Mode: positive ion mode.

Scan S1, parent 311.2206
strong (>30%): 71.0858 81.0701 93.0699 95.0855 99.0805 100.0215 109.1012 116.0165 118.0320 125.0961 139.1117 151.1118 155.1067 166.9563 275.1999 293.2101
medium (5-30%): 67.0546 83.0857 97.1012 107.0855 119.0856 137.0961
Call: Tentative composition C18H31O4+. Observed at 3.2 min.
Peak assignments: 67.0546 C5H7+ | 71.0858 C5H11+ | 81.0701 C6H9+ | 83.0857 C6H11+ | 93.0699 C7H9+ | 95.0855 C7H11+ | 97.1012 C7H13+ | 99.0805 C6H11O+ | 107.0855 C8H11+ | 109.1012 C8H13+ | 119.0856 C9H11+ loss of C9H20O4 | 125.0961 C8H13O+ loss of C10H18O3 | 137.0961 C9H13O+ loss of C9H18O3 | 139.1117 C9H15O+ loss of C9H16O3 | 151.1118 C10H15O+ loss of C8H16O3 | 155.1067 C9H15O2+ loss of C9H16O2 | 275.1999 C18H27O2+ loss of 2 H2O | 293.2101 C18H29O3+ loss of H2O

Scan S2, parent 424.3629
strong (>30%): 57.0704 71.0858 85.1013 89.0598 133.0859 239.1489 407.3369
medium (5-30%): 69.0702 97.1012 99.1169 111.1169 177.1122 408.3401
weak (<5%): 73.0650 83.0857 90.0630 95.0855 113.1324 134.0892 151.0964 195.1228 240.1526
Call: [M+NH4]+ of C22H46O6; a weak lead is Laureth-5, CCCCCCCCCCCCOCCOCCOCCOCCOCCO or something close to it. Class: Organooxygen compounds. Observed at 4.4 min.
Peak assignments: 57.0704 C4H9+ | 69.0702 C5H9+ | 71.0858 C5H11+ | 85.1013 C6H13+ | 97.1012 C7H13+ | 99.1169 C7H15+ | 111.1169 C8H15+ | 151.0964 C6H15O4+ | 239.1489 C10H23O6+ loss of C12H27N | 407.3369 C22H47O6+ loss of NH3
Structure candidates for C22H46O6 [M+NH4]+, most likely first: Laureth-5, CCCCCCCCCCCCOCCOCCOCCOCCOCCO 69% | CCCCCC(C)CCCCCOCCOCCOCCOCCOCCO 7% | CCCCCCCCC(C)CCOCCOCCOCCOCCOCCO 6% | CCCCCCC(C)CCCCOCCOCCOCCOCCOCCO 3% | other 15%

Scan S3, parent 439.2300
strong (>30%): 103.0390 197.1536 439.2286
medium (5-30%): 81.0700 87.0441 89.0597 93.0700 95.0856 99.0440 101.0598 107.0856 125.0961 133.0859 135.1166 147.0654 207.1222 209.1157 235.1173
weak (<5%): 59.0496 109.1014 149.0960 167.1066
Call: Likely formula C21H36O8 ([M+Na]+, ion C21H36NaO8+). This scan alone may not settle the call. Observed at 3.2 min.
Peak assignments: 59.0496 C3H7O+ | 81.0700 C6H9+ | 87.0441 C4H7O2+ | 89.0597 C4H9O2+ | 93.0700 C7H9+ | 95.0856 C7H11+ | 99.0440 C5H7O2+ | 101.0598 C5H9O2+ | 103.0390 C4H7O3+ | 107.0856 C8H11+ | 109.1014 C8H13+ | 125.0961 C8H13O+ | 133.0859 C6H13O3+ | 135.1166 C10H15+ | 147.0654 C6H11O4+ | 149.0960 C10H13O+ | 167.1066 C10H15O2+ | 197.1536 C12H21O2+ | 207.1222 C9H19O5+ | 209.1157 C10H18NaO3+ | 235.1173 C10H19O6+ | 439.2286 C21H36NaO8+ precursor

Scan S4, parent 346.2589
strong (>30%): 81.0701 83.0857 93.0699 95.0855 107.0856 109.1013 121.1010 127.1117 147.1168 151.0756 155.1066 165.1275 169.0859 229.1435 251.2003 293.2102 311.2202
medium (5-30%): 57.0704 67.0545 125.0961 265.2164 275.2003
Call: Likely formula C18H32O5 ([M+NH4]+, ion C18H36NO5+). Observed at 3.6 min.
Peak assignments: 57.0704 C4H9+ | 67.0545 C5H7+ | 81.0701 C6H9+ | 83.0857 C6H11+ | 93.0699 C7H9+ | 95.0855 C7H11+ | 107.0856 C8H11+ | 109.1013 C8H13+ | 121.1010 C9H13+ | 125.0961 C8H13O+ | 127.1117 C8H15O+ | 147.1168 C11H15+ loss of C7H21NO5 | 151.0756 C9H11O2+ loss of C9H25NO3 | 155.1066 C9H15O2+ loss of C9H21NO3 | 165.1275 C11H17O+ loss of C7H19NO4 | 169.0859 C9H13O3+ loss of C9H23NO2 | 229.1435 C12H21O4+ loss of C6H15NO | 251.2003 C16H27O2+ loss of C2H9NO3 | 265.2164 C17H29O2+ loss of CH7NO3 | 275.2003 C18H27O2+ loss of H9NO3 | 293.2102 C18H29O3+ loss of 2 H2O + NH3 | 311.2202 C18H31O4+ loss of H2O + NH3

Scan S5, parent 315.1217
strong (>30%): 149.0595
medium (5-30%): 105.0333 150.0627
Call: Likely Diethylene glycol dibenzoate, O=C(OCCOCCOC(=O)c1ccccc1)c1ccccc1 (C18H18O5, [M+H]+). Observed at 3.8 min.
Peak assignments: 105.0333 C7H5O+ benzoyl | 149.0595 C9H9O2+ (*CCOC(=O)c1ccccc1)
Structure candidates for C18H18O5 [M+H]+, most likely first: Diethylene glycol dibenzoate, O=C(OCCOCCOC(=O)c1ccccc1)c1ccccc1 84% | other 16%

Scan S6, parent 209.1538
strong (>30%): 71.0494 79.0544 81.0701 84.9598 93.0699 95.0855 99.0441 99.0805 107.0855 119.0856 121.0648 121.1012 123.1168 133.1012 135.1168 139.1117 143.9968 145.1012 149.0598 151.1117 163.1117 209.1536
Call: Likely formula C13H20O2 ([M+H]+, ion C13H21O2+). Observed at 2.7 min.
Peak assignments: 71.0494 C4H7O+ loss of C9H14O | 79.0544 C6H7+ loss of C7H14O2 | 81.0701 C6H9+ loss of C7H12O2 | 93.0699 C7H9+ loss of C6H12O2 | 95.0855 C7H11+ loss of C6H10O2 | 99.0441 C5H7O2+ loss of C8H14 | 99.0805 C6H11O+ loss of C7H10O | 107.0855 C8H11+ loss of C5H10O2 | 119.0856 C9H11+ loss of C4H10O2 | 121.0648 C8H9O+ loss of C5H12O | 121.1012 C9H13+ loss of C4H8O2 | 123.1168 C9H15+ loss of C4H6O2 | 133.1012 C10H13+ loss of C3H8O2 | 135.1168 C10H15+ loss of C3H6O2 | 139.1117 C9H15O+ loss of C4H6O | 145.1012 C11H13+ loss of C2H8O2 | 151.1117 C10H15O+ loss of C3H6O | 163.1117 C11H15O+ loss of C2H6O | 209.1536 C13H21O2+ precursor
Structure candidates for C13H20O2 [M+H]+, most likely first: CC(=O)C=CC12OC1(C)CCCC2(C)C 9% | 3-Hydroxy-7,8-dihydro-.beta.-ionol, CC1=CC(O)CC(C)(C)C1C#CC(C)O 3% | other 88%

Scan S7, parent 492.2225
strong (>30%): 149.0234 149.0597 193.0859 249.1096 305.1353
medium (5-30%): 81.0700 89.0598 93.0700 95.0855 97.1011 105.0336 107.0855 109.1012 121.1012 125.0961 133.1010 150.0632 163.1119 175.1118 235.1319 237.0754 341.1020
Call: Likely formula C25H30O9 ([M+NH4]+, ion C25H34NO9+). This scan alone may not settle the call. Observed at 3.3 min.
Peak assignments: 81.0700 C6H9+ | 89.0598 C4H9O2+ | 93.0700 C7H9+ | 95.0855 C7H11+ | 97.1011 C7H13+ | 105.0336 C7H5O+ | 107.0855 C8H11+ | 109.1012 C8H13+ | 121.1012 C9H13+ | 125.0961 C8H13O+ | 133.1010 C10H13+ | 149.0234 C8H5O3+ | 149.0597 C9H9O2+ | 163.1119 C11H15O+ | 175.1118 C12H15O+ | 193.0859 C11H13O3+ | 235.1319 C14H19O3+ | 237.0754 C12H13O5+

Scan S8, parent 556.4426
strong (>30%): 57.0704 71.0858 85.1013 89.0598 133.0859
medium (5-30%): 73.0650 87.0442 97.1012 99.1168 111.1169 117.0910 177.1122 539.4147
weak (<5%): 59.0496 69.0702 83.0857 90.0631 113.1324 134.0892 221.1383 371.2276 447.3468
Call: Likely Octaethylene glycol monododecyl ether, CCCCCCCCCCCCOCCOCCOCCOCCOCCOCCOCCOCCO or a close isomer (C28H58O9, [M+NH4]+). Class: Organooxygen compounds. Observed at 4.4 min.
Peak assignments: 57.0704 C4H9+ | 69.0702 C5H9+ | 71.0858 C5H11+ | 73.0650 C4H9O+ | 85.1013 C6H13+ | 87.0442 C4H7O2+ | 89.0598 C4H9O2+ | 97.1012 C7H13+ | 99.1168 C7H15+ | 111.1169 C8H15+ | 117.0910 C6H13O2+ | 133.0859 C6H13O3+ | 177.1122 C8H17O4+ | 371.2276 C16H35O9+ loss of C12H27N | 539.4147 C28H59O9+ loss of NH3
Structure candidates for C28H58O9 [M+NH4]+, most likely first: Octaethylene glycol monododecyl ether, CCCCCCCCCCCCOCCOCCOCCOCCOCCOCCOCCOCCO 73% | other 27%

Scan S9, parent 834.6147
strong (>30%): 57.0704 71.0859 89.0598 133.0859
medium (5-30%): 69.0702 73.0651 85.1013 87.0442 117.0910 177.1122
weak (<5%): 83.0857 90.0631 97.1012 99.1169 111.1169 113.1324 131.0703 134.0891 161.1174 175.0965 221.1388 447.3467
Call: Likely formula C41H84O15 ([M+NH4]+, ion C41H88NO15+). Class: Organooxygen compounds. Observed at 4.5 min.
Peak assignments: 57.0704 C4H9+ | 69.0702 C5H9+ | 71.0859 C5H11+ | 73.0651 C4H9O+ | 85.1013 C6H13+ | 87.0442 C4H7O2+ | 89.0598 C4H9O2+ | 99.1169 C7H15+ | 117.0910 C6H13O2+ | 131.0703 C6H11O3+ | 133.0859 C6H13O3+ | 177.1122 C8H17O4+
Structure candidates for C41H84O15 [M+NH4]+, most likely first: CCCCCCCCCCCCCOCCOCCOCCOCCOCCOCCOCCOCCOCCOCCOCCOCCOCCOCCO 28% | CC(C)CCCCCCCCCCOCCOCCOCCOCCOCCOCCOCCOCCOCCOCCOCCOCCOCCOCCO 6% | other 66%

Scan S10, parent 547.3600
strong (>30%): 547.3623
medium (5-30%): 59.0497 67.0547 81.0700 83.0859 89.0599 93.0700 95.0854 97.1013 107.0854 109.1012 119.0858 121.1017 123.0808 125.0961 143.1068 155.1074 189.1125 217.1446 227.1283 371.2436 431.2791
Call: Tentative composition C30H52NaO7+. The call may need more than this one scan. Observed at 3.8 min.
Peak assignments: 59.0497 C3H7O+ | 67.0547 C5H7+ | 81.0700 C6H9+ | 83.0859 C6H11+ | 93.0700 C7H9+ | 95.0854 C7H11+ | 97.1013 C7H13+ | 107.0854 C8H11+ | 109.1012 C8H13+ | 119.0858 C9H11+ | 121.1017 C9H13+ | 123.0808 C8H11O+ | 125.0961 C8H13O+ | 143.1068 C8H15O2+ | 155.1074 C9H15O2+ | 189.1125 C9H17O4+ | 217.1446 C11H21O4+ | 227.1283 C12H19O4+ | 371.2436 C20H35O6+ loss of C10H17NaO | 431.2791 C24H40NaO5+ loss of C6H12O2 | 547.3623 C30H52NaO7+ precursor

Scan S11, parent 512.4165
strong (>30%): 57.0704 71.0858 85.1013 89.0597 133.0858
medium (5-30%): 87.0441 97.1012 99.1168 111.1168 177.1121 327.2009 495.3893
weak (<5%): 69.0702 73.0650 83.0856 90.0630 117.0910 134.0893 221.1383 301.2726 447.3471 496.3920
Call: [M+NH4]+ of C26H54O8; a weak lead is Dodecylheptaglycol, CCCCCCCCCCCCOCCOCCOCCOCCOCCOCCOCCO or something close to it. Class: Organooxygen compounds. Observed at 4.4 min.
Peak assignments: 57.0704 C4H9+ | 69.0702 C5H9+ | 71.0858 C5H11+ | 73.0650 C4H9O+ | 83.0856 C6H11+ | 85.1013 C6H13+ | 87.0441 C4H7O2+ | 89.0597 C4H9O2+ | 97.1012 C7H13+ | 99.1168 C7H15+ | 111.1168 C8H15+ | 117.0910 C6H13O2+ | 133.0858 C6H13O3+ | 177.1121 C8H17O4+ | 327.2009 C14H31O8+ loss of C12H27N | 495.3893 C26H55O8+ loss of NH3
Structure candidates for C26H54O8 [M+NH4]+, most likely first: Dodecylheptaglycol, CCCCCCCCCCCCOCCOCCOCCOCCOCCOCCOCCO 54% | other 46%

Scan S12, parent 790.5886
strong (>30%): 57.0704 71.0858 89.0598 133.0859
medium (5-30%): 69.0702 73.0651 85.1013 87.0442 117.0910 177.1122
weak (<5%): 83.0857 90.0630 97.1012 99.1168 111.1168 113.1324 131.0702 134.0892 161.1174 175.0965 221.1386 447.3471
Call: Likely formula C39H80O14 ([M+NH4]+, ion C39H84NO14+). Class: Organooxygen compounds. Observed at 4.5 min.
Peak assignments: 57.0704 C4H9+ | 69.0702 C5H9+ | 71.0858 C5H11+ | 73.0651 C4H9O+ | 85.1013 C6H13+ | 87.0442 C4H7O2+ | 89.0598 C4H9O2+ | 117.0910 C6H13O2+ | 131.0702 C6H11O3+ | 133.0859 C6H13O3+ | 177.1122 C8H17O4+
Structure candidates for C39H80O14 [M+NH4]+, most likely first: CCCCCCCCCCCCCOCCOCCOCCOCCOCCOCCOCCOCCOCCOCCOCCOCCOCCO 26% | CC(C)CCCCCCCCCCOCCOCCOCCOCCOCCOCCOCCOCCOCCOCCOCCOCCOCCO 5% | other 69%

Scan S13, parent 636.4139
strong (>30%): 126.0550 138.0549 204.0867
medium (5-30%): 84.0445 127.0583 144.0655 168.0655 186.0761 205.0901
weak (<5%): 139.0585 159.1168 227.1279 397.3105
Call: Fragments with one fitting formula: 144.0655 C6H10NO3+, 84.0445 C4H6NO+. Observed at 3.3 min.

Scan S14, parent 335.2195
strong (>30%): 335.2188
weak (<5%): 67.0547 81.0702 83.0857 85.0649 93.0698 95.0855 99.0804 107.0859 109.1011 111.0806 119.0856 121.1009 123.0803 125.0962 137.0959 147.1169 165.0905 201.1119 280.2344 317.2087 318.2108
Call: Tentative composition C18H32NaO4+. Observed at 3.3 min.
Peak assignments: 67.0547 C5H7+ | 81.0702 C6H9+ | 83.0857 C6H11+ | 85.0649 C5H9O+ | 93.0698 C7H9+ | 95.0855 C7H11+ | 99.0804 C6H11O+ | 107.0859 C8H11+ | 109.1011 C8H13+ | 111.0806 C7H11O+ | 119.0856 C9H11+ | 121.1009 C9H13+ | 123.0803 C8H11O+ | 125.0962 C8H13O+ | 137.0959 C9H13O+ loss of C9H19NaO3 | 147.1169 C11H15+ loss of C7H17NaO4 | 165.0905 C10H13O2+ loss of C8H19NaO2 | 201.1119 C10H17O4+ loss of C8H15Na | 317.2087 C18H30NaO3+ loss of H2O | 335.2188 C18H32NaO4+ precursor

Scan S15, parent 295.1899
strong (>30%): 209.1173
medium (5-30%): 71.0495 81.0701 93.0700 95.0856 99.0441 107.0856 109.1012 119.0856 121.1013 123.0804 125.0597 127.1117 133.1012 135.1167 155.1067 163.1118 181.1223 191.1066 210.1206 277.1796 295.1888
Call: Likely formula C17H26O4 ([M+H]+, ion C17H27O4+). Observed at 2.9 min.
Peak assignments: 71.0495 C4H7O+ | 81.0701 C6H9+ | 93.0700 C7H9+ | 95.0856 C7H11+ | 99.0441 C5H7O2+ loss of C12H20O2 | 107.0856 C8H11+ loss of C9H16O4 | 109.1012 C8H13+ loss of C9H14O4 | 119.0856 C9H11+ loss of C8H16O4 | 121.1013 C9H13+ loss of C8H14O4 | 123.0804 C8H11O+ loss of C9H16O3 | 125.0597 C7H9O2+ loss of C10H18O2 | 127.1117 C8H15O+ loss of C9H12O3 | 133.1012 C10H13+ loss of C7H14O4 | 135.1167 C10H15+ loss of C7H12O4 | 155.1067 C9H15O2+ loss of C8H12O2 | 163.1118 C11H15O+ loss of C6H12O3 | 181.1223 C11H17O2+ loss of C6H10O2 | 191.1066 C12H15O2+ loss of C5H12O2 | 209.1173 C12H17O3+ loss of C5H10O | 277.1796 C17H25O3+ loss of H2O | 295.1888 C17H27O4+ precursor

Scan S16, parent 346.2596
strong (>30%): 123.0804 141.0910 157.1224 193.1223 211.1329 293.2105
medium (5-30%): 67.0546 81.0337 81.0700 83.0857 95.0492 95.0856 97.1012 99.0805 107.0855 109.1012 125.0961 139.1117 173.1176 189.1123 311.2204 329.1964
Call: Likely formula C18H32O5 ([M+NH4]+, ion C18H36NO5+). Observed at 3.2 min.
Peak assignments: 67.0546 C5H7+ | 81.0337 C5H5O+ | 81.0700 C6H9+ | 83.0857 C6H11+ | 95.0492 C6H7O+ | 95.0856 C7H11+ | 97.1012 C7H13+ | 99.0805 C6H11O+ | 107.0855 C8H11+ | 109.1012 C8H13+ | 123.0804 C8H11O+ | 125.0961 C8H13O+ | 139.1117 C9H15O+ | 141.0910 C8H13O2+ | 157.1224 C9H17O2+ loss of C9H19NO3 | 173.1176 C9H17O3+ loss of C9H19NO2 | 189.1123 C9H17O4+ loss of C9H19NO | 293.2105 C18H29O3+ loss of 2 H2O + NH3 | 311.2204 C18H31O4+ loss of H2O + NH3

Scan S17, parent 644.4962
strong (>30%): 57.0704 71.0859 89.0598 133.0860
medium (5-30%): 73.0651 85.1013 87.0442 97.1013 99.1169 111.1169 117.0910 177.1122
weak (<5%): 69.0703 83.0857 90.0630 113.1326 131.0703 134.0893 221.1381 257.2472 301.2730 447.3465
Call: [M+NH4]+ of C32H66O11; a weak lead is CCCCCCCCCCCCOCCOCCOCCOCCOCCOCCOCCOCCOCCOCCO or something close to it. Class: Organooxygen compounds. Observed at 4.4 min.
Peak assignments: 57.0704 C4H9+ | 69.0703 C5H9+ | 71.0859 C5H11+ | 73.0651 C4H9O+ | 85.1013 C6H13+ | 87.0442 C4H7O2+ | 89.0598 C4H9O2+ | 97.1013 C7H13+ | 99.1169 C7H15+ | 111.1169 C8H15+ | 117.0910 C6H13O2+ | 133.0860 C6H13O3+ | 177.1122 C8H17O4+
Structure candidates for C32H66O11 [M+NH4]+, most likely first: CCCCCCCCCCCCOCCOCCOCCOCCOCCOCCOCCOCCOCCOCCO 54% | other 46%

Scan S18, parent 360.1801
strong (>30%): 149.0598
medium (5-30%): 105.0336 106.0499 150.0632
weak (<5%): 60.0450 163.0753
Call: Tentative composition C20H26NO5+. Observed at 3.8 min.
Peak assignments: 105.0336 C7H5O+ | 106.0499 C3H8NO3+ | 149.0598 C9H9O2+

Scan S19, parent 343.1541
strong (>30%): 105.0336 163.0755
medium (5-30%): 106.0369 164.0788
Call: [M+H]+ of C20H22O5; best candidate, uncertain: Di(propylene glycol) dibenzoate, CC(COCC(C)OC(=O)c1ccccc1)OC(=O)c1ccccc1. Class: Benzene and substituted derivatives. Observed at 4.4 min.
Peak assignments: 105.0336 C7H5O+ | 163.0755 C10H11O2+ loss of C10H12O3
Structure candidates for C20H22O5 [M+H]+, most likely first: Di(propylene glycol) dibenzoate, CC(COCC(C)OC(=O)c1ccccc1)OC(=O)c1ccccc1 61% | 2-(2-benzoyloxypropoxy)propyl benzoate, CC(COC(=O)c1ccccc1)OCC(C)OC(=O)c1ccccc1 11% | 3-(3-benzoyloxypropoxy)propyl benzoate, O=C(OCCCOCCCOC(=O)c1ccccc1)c1ccccc1 10% | 2-(1-benzoyloxypropan-2-yloxy)propyl benzoate, CC(COC(=O)c1ccccc1)OC(C)COC(=O)c1ccccc1 9% | other 9%

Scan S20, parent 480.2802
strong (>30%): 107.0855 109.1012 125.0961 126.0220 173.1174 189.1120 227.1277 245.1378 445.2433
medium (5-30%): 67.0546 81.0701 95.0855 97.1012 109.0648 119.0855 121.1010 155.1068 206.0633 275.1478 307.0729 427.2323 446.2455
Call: Tentative composition C22H42NO10+. Observed at 3.0 min.
Peak assignments: 67.0546 C5H7+ | 81.0701 C6H9+ | 95.0855 C7H11+ | 97.1012 C7H13+ | 107.0855 C8H11+ | 109.0648 C7H9O+ | 109.1012 C8H13+ | 119.0855 C9H11+ | 121.1010 C9H13+ | 125.0961 C8H13O+ | 155.1068 C9H15O2+ | 173.1174 C9H17O3+ | 189.1120 C9H17O4+ | 227.1277 C12H19O4+ | 245.1378 C12H21O5+ | 275.1478 C13H23O6+ | 427.2323 C22H35O8+ loss of 2 H2O + NH3 | 445.2433 C22H37O9+ loss of H2O + NH3

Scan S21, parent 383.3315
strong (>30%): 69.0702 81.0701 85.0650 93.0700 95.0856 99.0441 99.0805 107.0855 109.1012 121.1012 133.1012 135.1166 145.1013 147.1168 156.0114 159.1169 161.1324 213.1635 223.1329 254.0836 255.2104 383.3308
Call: Tentative composition C27H43O+. Class: Steroids and steroid derivatives. Observed at 3.2 min.
Peak assignments: 69.0702 C5H9+ | 81.0701 C6H9+ | 85.0650 C5H9O+ | 93.0700 C7H9+ | 95.0856 C7H11+ | 99.0805 C6H11O+ | 107.0855 C8H11+ | 109.1012 C8H13+ | 121.1012 C9H13+ | 133.1012 C10H13+ | 135.1166 C10H15+ | 145.1013 C11H13+ | 147.1168 C11H15+ | 159.1169 C12H15+ | 161.1324 C12H17+ | 213.1635 C16H21+ loss of C11H22O | 255.2104 C19H27+ loss of C8H16O | 383.3308 C27H43O+ precursor

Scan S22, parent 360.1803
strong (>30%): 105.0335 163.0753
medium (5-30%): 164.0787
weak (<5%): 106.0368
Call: [M+NH4]+ of C20H22O5; best candidate, uncertain: Di(propylene glycol) dibenzoate, CC(COCC(C)OC(=O)c1ccccc1)OC(=O)c1ccccc1. Class: Benzene and substituted derivatives. Observed at 4.2 min.
Peak assignments: 105.0335 C7H5O+ | 163.0753 C10H11O2+ loss of C10H15NO3
Structure candidates for C20H22O5 [M+NH4]+, most likely first: Di(propylene glycol) dibenzoate, CC(COCC(C)OC(=O)c1ccccc1)OC(=O)c1ccccc1 63% | 2-(2-benzoyloxypropoxy)propyl benzoate, CC(COC(=O)c1ccccc1)OCC(C)OC(=O)c1ccccc1 14% | 2-(1-benzoyloxypropan-2-yloxy)propyl benzoate, CC(COC(=O)c1ccccc1)OC(C)COC(=O)c1ccccc1 6% | 3-(3-benzoyloxypropoxy)propyl benzoate, O=C(OCCCOCCCOC(=O)c1ccccc1)c1ccccc1 4% | other 13%

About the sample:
Source: Homo sapiens
Mass spectrometer: Q Exactive
Time: day 6
Material: feces
Extract: ethanol-water (9:1)
Method: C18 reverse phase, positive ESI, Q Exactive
